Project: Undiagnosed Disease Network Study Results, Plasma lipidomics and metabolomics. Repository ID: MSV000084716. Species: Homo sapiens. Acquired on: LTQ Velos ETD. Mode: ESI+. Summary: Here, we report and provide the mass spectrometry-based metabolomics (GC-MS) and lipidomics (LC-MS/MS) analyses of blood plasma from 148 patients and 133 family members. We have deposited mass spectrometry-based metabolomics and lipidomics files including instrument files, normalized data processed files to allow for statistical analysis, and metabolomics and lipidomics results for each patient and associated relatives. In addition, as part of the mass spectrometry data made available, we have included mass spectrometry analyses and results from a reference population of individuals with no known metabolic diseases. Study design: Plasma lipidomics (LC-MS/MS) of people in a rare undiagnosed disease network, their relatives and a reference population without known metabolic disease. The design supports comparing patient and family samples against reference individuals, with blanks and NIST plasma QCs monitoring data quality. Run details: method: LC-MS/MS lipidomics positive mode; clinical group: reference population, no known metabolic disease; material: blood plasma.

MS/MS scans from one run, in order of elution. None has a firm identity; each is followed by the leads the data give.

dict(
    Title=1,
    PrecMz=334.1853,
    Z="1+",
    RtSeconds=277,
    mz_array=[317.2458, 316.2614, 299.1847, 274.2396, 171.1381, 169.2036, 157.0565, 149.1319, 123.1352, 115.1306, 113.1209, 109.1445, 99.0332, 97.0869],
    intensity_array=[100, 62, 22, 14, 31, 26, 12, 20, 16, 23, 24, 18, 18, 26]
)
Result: Ion formula C15H28NO7+; adduct and structure open. A better scan would help confirm this. Some main peaks are unassigned, so the spectrum may be mixed.

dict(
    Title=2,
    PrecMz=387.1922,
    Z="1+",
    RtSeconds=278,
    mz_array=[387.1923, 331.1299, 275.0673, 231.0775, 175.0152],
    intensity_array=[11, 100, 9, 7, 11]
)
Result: Best ion formula, uncertain: C22H23N6O+. May be an in-source fragment.
Peaks: 331.1299: C18H15N6O+; 387.1923: C22H23N6O+ precursor

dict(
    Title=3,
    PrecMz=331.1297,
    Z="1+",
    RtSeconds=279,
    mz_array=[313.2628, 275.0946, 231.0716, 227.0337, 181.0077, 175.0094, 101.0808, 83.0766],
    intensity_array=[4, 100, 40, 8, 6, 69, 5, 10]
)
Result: Best ion formula, uncertain: C18H15N6O+. May be an in-source fragment.

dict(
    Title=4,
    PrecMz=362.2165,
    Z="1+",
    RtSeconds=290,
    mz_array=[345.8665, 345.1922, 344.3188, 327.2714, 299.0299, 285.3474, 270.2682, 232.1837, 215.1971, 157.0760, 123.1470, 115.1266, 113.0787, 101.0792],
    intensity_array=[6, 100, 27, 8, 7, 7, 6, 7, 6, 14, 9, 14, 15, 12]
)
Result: Ion formula C17H32NO7+; adduct and structure open. A better scan would help confirm this.

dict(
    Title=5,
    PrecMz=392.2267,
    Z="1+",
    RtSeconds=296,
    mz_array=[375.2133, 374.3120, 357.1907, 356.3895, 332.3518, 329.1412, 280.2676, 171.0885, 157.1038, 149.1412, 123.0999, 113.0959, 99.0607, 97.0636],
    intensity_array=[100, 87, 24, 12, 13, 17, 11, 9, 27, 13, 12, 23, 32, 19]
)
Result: Best ion formula, uncertain: C18H34NO8+. A better scan would help confirm this.

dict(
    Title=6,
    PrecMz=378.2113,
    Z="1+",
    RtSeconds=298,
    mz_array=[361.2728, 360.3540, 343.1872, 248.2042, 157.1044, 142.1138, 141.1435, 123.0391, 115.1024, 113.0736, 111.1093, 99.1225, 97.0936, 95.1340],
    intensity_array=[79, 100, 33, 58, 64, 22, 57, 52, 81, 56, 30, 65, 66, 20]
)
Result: Best ion formula, uncertain: C17H32NO8+. A better scan would help confirm this. Some main peaks are unassigned, so the spectrum may be mixed.

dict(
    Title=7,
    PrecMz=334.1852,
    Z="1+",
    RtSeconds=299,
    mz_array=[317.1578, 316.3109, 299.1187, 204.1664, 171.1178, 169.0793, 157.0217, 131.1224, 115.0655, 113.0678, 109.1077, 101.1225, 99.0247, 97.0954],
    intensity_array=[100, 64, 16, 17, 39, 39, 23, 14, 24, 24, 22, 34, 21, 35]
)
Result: Ion formula C15H28NO7+; adduct and structure open. A better scan would help confirm this. Some main peaks are unassigned, so the spectrum may be mixed.

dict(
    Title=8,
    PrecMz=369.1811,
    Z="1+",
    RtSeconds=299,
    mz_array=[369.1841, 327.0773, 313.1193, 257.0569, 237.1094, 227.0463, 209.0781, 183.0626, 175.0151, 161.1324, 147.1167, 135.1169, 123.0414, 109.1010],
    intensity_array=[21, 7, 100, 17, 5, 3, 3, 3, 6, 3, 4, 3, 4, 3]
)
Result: Best ion formula, uncertain: C21H25N2O4+. A better scan would help confirm this.

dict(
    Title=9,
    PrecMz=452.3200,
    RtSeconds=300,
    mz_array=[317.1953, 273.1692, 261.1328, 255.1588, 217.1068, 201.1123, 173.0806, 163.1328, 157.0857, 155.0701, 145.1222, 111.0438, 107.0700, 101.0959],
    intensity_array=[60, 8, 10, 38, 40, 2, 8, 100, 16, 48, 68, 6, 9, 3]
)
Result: Likely Bis[2-(2-butoxyethoxy)ethyl] hexandioate, CCCCOCCOCCOC(=O)CCCCC(=O)OCCOCCOCCCC (C22H42O8, [M+NH4]+).
Peaks: 107.0700: C4H11O3+; 111.0438: C6H7O2+; 145.1222: C8H17O2+ (*CCOCCOCCCC); 155.0701: C8H11O3+; 157.0857: C8H13O3+; 163.1328: C8H19O3+ (*OCCOCCOCCCC); 173.0806: C8H13O4+; 217.1068: C10H17O5+
Possible structures for C22H42O8 [M+NH4]+ (probability): 72% Bis[2-(2-butoxyethoxy)ethyl] hexandioate, CCCCOCCOCCOC(=O)CCCCC(=O)OCCOCCOCCCC; 7% bis[2-[2-(2-methylpropoxy)ethoxy]ethyl] hexanedioate, CC(C)COCCOCCOC(=O)CCCCC(=O)OCCOCCOCC(C)C; 3% bis[2-(2-butoxyethoxy)ethyl] 3-methylpentanedioate, CCCCOCCOCCOC(=O)CC(C)CC(=O)OCCOCCOCCCC; 18% none of these

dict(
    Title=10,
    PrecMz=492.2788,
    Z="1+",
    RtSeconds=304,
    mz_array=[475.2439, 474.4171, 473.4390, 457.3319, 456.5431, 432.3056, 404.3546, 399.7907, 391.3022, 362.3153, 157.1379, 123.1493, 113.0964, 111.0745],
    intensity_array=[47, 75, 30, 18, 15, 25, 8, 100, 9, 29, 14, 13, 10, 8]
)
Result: Ion formula C23H42NO10+; adduct and structure open. A better scan would help confirm this. Some main peaks are unassigned, so the spectrum may be mixed.

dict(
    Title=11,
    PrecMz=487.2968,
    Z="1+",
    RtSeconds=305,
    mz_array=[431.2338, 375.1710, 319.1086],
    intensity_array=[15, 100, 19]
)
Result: Tentatively CC(C)(C)c1cc2c(c(C(C)(C)C)c1)OP(=O)(O)Oc1c(cc(C(C)(C)C)cc1C(C)(C)C)C2 (C29H43O4P, [M+H]+). Class: Organic phosphoric acids and derivatives.
Peaks: 319.1086: C17H20O4P+; 375.1710: C21H28O4P+; 431.2338: C25H36O4P+
Possible structures for C29H43O4P [M+H]+ (probability): 54% CC(C)(C)c1cc2c(c(C(C)(C)C)c1)OP(=O)(O)Oc1c(cc(C(C)(C)C)cc1C(C)(C)C)C2; 4% CC(C)(C)c1ccc2c(C(C)(C)C)c1Cc1c(C(C)(C)C)ccc(c1C(C)(C)C)OP(=O)(O)O2; 4% COP1(=O)Oc2c(cc(C(C)(C)C)cc2C(C)(C)C)-c2cc(C(C)(C)C)cc(C(C)(C)C)c2O1; 4% CC(C)(C)c1cc2c(c(C(C)(C)C)c1)Cc1c(cc(C(C)(C)C)cc1C(C)(C)C)OP(=O)(O)O2; 34% none of these

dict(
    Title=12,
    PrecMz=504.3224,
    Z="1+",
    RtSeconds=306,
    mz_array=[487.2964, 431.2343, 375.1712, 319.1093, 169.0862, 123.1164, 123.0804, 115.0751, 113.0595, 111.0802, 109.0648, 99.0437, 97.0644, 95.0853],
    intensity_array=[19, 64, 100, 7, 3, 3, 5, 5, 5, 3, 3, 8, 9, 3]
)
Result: Best ion formula, uncertain: C29H47NO4P+.
Peaks: 97.0644: C6H9O+; 123.0804: C8H11O+; 319.1093: C17H20O4P+; 375.1712: C21H28O4P+; 431.2343: C25H36O4P+; 487.2964: C29H44O4P+
Possible structures for C29H43O4P [M+NH4]+ (probability): 47% CC(C)(C)c1cc2c(c(C(C)(C)C)c1)OP(=O)(O)Oc1c(cc(C(C)(C)C)cc1C(C)(C)C)C2; 53% none of these

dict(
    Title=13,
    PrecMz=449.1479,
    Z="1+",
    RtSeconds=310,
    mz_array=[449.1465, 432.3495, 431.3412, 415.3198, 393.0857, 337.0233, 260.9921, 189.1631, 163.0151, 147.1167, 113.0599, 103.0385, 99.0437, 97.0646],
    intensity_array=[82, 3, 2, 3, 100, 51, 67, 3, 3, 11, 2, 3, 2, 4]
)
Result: Precursor loses C4H8 to 393.0857. Ranked ion formulas (unconfirmed): C20H25N4O6S+ (80% of fragment height). The first would be C20H24N4O6S as [M+H]+. If C20H25N4O6S+: fragments: 393.0857 C16H17N4O6S+, 337.0233 C12H9N4O6S+, 260.9921 C6H5N4O6S+, 147.1167 C11H15+. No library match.

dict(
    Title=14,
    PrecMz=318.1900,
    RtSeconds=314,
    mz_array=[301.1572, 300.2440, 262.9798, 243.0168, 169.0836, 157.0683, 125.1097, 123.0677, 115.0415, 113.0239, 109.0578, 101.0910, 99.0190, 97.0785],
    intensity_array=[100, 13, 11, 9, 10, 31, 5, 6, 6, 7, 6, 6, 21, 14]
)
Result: Ion formula C15H28NO6+; adduct and structure open. A better scan would help confirm this. Some main peaks are unassigned, so the spectrum may be mixed.

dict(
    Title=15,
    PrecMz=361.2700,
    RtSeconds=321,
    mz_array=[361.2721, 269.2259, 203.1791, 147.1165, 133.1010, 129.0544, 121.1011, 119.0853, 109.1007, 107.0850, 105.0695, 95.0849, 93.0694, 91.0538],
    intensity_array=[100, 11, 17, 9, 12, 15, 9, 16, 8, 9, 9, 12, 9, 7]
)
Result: Best ion formula, uncertain: C23H37O3+.
Peaks: 91.0538: C7H7+; 93.0694: C7H9+; 95.0849: C7H11+; 105.0695: C8H9+; 107.0850: C8H11+; 109.1007: C8H13+; 119.0853: C9H11+; 121.1011: C9H13+; 129.0544: C6H9O3+; 133.1010: C10H13+; 147.1165: C11H15+; 203.1791: C15H23+; 269.2259: C20H29+; 361.2721: C23H37O3+ precursor

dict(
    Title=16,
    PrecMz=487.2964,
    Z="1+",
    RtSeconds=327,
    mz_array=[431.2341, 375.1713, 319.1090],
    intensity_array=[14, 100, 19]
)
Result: Tentatively CC(C)(C)c1cc2c(c(C(C)(C)C)c1)OP(=O)(O)Oc1c(cc(C(C)(C)C)cc1C(C)(C)C)C2 (C29H43O4P, [M+H]+). Class: Organic phosphoric acids and derivatives.
Peaks: 319.1090: C17H20O4P+; 375.1713: C21H28O4P+; 431.2341: C25H36O4P+
Possible structures for C29H43O4P [M+H]+ (probability): 54% CC(C)(C)c1cc2c(c(C(C)(C)C)c1)OP(=O)(O)Oc1c(cc(C(C)(C)C)cc1C(C)(C)C)C2; 4% CC(C)(C)c1ccc2c(C(C)(C)C)c1Cc1c(C(C)(C)C)ccc(c1C(C)(C)C)OP(=O)(O)O2; 4% COP1(=O)Oc2c(cc(C(C)(C)C)cc2C(C)(C)C)-c2cc(C(C)(C)C)cc(C(C)(C)C)c2O1; 4% CC(C)(C)c1cc2c(c(C(C)(C)C)c1)Cc1c(cc(C(C)(C)C)cc1C(C)(C)C)OP(=O)(O)O2; 34% none of these

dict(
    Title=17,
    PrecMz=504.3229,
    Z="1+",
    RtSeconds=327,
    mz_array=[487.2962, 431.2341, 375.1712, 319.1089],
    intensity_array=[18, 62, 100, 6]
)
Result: Best ion formula, uncertain: C29H47NO4P+.
Peaks: 319.1089: C17H20O4P+; 375.1712: C21H28O4P+; 431.2341: C25H36O4P+; 487.2962: C29H44O4P+
Possible structures for C29H43O4P [M+NH4]+ (probability): 47% CC(C)(C)c1cc2c(c(C(C)(C)C)c1)OP(=O)(O)Oc1c(cc(C(C)(C)C)cc1C(C)(C)C)C2; 53% none of these

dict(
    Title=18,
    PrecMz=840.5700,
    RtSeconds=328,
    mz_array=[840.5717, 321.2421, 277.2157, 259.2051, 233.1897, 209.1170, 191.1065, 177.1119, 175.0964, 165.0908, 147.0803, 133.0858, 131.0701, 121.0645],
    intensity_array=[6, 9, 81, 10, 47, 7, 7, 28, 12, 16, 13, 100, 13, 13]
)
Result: Likely formula C42H78O15 ([M+NH4]+, ion C42H82NO15+).
Peaks: 121.0645: C8H9O+; 131.0701: C6H11O3+; 133.0858: C6H13O3+; 147.0803: C10H11O+; 165.0908: C10H13O2+; 175.0964: C8H15O4+; 177.1119: C8H17O4+; 191.1065: C12H15O2+; 209.1170: C12H17O3+; 233.1897: C16H25O+; 259.2051: C18H27O+; 277.2157: C18H29O2+; 321.2421: C20H33O3+; 840.5717: C42H82NO15+ precursor
Possible structures for C42H78O15 [M+NH4]+ (probability): 45% Triton X-100.14, CC(C)(C)CC(C)(C)c1ccc(OCCOCCOCCOCCOCCOCCOCCOCCOCCOCCOCCOCCOCCOCCO)cc1; 15% CCCCCCCCc1ccc(OCCOCCOCCOCCOCCOCCOCCOCCOCCOCCOCCOCCOCCOCCO)cc1; 40% none of these

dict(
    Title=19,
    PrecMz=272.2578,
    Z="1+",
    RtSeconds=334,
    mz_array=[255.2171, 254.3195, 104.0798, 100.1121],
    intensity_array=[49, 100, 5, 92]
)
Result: Ion formula C16H34NO2+; adduct and structure open.

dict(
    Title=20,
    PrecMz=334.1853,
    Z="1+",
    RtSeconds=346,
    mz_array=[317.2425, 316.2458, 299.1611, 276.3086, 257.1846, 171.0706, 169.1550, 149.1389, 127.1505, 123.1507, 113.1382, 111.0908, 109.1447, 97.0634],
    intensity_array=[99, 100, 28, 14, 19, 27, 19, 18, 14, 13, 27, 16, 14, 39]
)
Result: Ion formula C15H28NO7+; adduct and structure open. A better scan would help confirm this. Some main peaks are unassigned, so the spectrum may be mixed.

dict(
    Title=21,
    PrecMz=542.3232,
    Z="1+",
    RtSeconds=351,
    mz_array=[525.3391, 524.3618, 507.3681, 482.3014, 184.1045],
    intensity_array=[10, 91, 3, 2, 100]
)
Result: Ion formula C28H49NO7P+; adduct and structure open. A better scan would help confirm this. Some main peaks are unassigned, so the spectrum may be mixed.

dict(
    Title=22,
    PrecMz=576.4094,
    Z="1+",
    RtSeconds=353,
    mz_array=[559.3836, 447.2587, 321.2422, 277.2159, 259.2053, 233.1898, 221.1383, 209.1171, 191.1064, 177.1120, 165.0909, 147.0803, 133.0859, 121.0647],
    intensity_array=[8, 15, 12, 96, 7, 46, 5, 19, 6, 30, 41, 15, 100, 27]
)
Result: Tentatively Anapoe-X-114, CC(C)(C)CC(C)(C)c1ccc(OCCOCCOCCOCCOCCOCCOCCOCCO)cc1 (C30H54O9, [M+NH4]+).
Peaks: 121.0647: C8H9O+; 133.0859: C6H13O3+; 147.0803: C10H11O+; 165.0909: C10H13O2+; 177.1120: C8H17O4+; 191.1064: C12H15O2+; 209.1171: C12H17O3+; 221.1383: C10H21O5+; 233.1898: C16H25O+; 259.2053: C18H27O+; 277.2159: C18H29O2+; 447.2587: C22H39O9+; 559.3836: C30H55O9+
Possible structures for C30H54O9 [M+NH4]+ (probability): 61% Anapoe-X-114, CC(C)(C)CC(C)(C)c1ccc(OCCOCCOCCOCCOCCOCCOCCOCCO)cc1; 39% none of these

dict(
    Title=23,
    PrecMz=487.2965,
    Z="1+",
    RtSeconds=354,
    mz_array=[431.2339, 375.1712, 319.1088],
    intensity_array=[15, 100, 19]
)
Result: Tentatively CC(C)(C)c1cc2c(c(C(C)(C)C)c1)OP(=O)(O)Oc1c(cc(C(C)(C)C)cc1C(C)(C)C)C2 (C29H43O4P, [M+H]+). Class: Organic phosphoric acids and derivatives.
Peaks: 319.1088: C17H20O4P+; 375.1712: C21H28O4P+; 431.2339: C25H36O4P+
Possible structures for C29H43O4P [M+H]+ (probability): 54% CC(C)(C)c1cc2c(c(C(C)(C)C)c1)OP(=O)(O)Oc1c(cc(C(C)(C)C)cc1C(C)(C)C)C2; 4% CC(C)(C)c1ccc2c(C(C)(C)C)c1Cc1c(C(C)(C)C)ccc(c1C(C)(C)C)OP(=O)(O)O2; 4% COP1(=O)Oc2c(cc(C(C)(C)C)cc2C(C)(C)C)-c2cc(C(C)(C)C)cc(C(C)(C)C)c2O1; 4% CC(C)(C)c1cc2c(c(C(C)(C)C)c1)Cc1c(cc(C(C)(C)C)cc1C(C)(C)C)OP(=O)(O)O2; 34% none of these

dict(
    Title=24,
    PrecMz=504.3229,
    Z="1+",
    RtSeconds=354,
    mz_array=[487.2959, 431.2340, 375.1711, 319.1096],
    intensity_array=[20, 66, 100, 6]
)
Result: Best ion formula, uncertain: C29H47NO4P+.
Peaks: 319.1096: C17H20O4P+; 375.1711: C21H28O4P+; 431.2340: C25H36O4P+; 487.2959: C29H44O4P+
Possible structures for C29H43O4P [M+NH4]+ (probability): 47% CC(C)(C)c1cc2c(c(C(C)(C)C)c1)OP(=O)(O)Oc1c(cc(C(C)(C)C)cc1C(C)(C)C)C2; 53% none of these

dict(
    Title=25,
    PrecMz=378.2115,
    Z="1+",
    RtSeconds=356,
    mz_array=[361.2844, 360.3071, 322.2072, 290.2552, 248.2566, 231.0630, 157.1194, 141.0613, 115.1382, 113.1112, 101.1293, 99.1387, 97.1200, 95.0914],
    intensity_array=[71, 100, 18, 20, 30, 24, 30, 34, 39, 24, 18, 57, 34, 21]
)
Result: No confident formula. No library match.

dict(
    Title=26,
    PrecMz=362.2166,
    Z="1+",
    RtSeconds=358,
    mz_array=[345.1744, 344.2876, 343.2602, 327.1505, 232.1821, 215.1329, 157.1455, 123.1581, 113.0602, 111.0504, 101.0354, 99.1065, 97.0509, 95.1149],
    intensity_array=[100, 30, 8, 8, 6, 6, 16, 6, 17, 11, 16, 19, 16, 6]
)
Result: Ion formula C17H32NO7+; adduct and structure open. A better scan would help confirm this.

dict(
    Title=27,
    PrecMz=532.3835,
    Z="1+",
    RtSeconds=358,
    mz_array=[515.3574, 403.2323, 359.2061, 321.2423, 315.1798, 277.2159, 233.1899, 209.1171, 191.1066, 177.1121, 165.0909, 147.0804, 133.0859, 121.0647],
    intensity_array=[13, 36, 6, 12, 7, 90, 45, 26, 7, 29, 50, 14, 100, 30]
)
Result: Likely CC(C)(C)CC(C)(C)c1ccc(OCCOCCOCCOCCOCCOCCOCCO)cc1 (C28H50O8, [M+NH4]+). Class: Benzene and substituted derivatives.
Peaks: 121.0647: C8H9O+; 147.0804: C10H11O+; 165.0909: C10H13O2+; 191.1066: C12H15O2+; 209.1171: C12H17O3+; 233.1899: C16H25O+ (*CCOc1ccc(C(C)(C)CC(C)(C)C)cc1); 277.2159: C18H29O2+ (*CCOCCOc1ccc(C(C)(C)CC(C)(C)C)cc1); 315.1798: C16H27O6+; 359.2061: C18H31O7+; 403.2323: C20H35O8+ (*c1ccc(OCCOCCOCCOCCOCCOCCOCCO)cc1); 515.3574: C28H51O8+
Possible structures for C28H50O8 [M+NH4]+ (probability): 73% CC(C)(C)CC(C)(C)c1ccc(OCCOCCOCCOCCOCCOCCOCCO)cc1; 27% none of these

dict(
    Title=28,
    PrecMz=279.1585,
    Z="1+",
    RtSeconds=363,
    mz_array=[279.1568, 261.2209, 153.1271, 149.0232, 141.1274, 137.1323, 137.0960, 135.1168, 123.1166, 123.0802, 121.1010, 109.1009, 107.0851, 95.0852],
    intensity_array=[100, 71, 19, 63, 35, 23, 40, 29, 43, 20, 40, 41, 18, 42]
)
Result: Likely formula C16H22O4 ([M+H]+, ion C16H23O4+).
Peaks: 95.0852: C7H11+; 107.0851: C8H11+; 109.1009: C8H13+; 121.1010: C9H13+; 123.0802: C8H11O+; 123.1166: C9H15+; 135.1168: C10H15+; 137.0960: C9H13O+; 137.1323: C10H17+; 141.1274: C9H17O+; 149.0232: C8H5O3+; 153.1271: C10H17O+; 279.1568: C16H23O4+ precursor
Possible structures for C16H22O4 [M+H]+ (probability): 7% Dibutyl phthalate, CCCCOC(=O)c1ccccc1C(=O)OCCCC; 4% Diisobutyl phthalate, CC(C)COC(=O)c1ccccc1C(=O)OCC(C)C; 89% none of these

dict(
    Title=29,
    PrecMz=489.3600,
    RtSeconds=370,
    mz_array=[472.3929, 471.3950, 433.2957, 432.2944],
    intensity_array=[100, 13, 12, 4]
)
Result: Best ion formula, uncertain: C26H50NO7+. The selected precursor is its M+1 isotope peak.
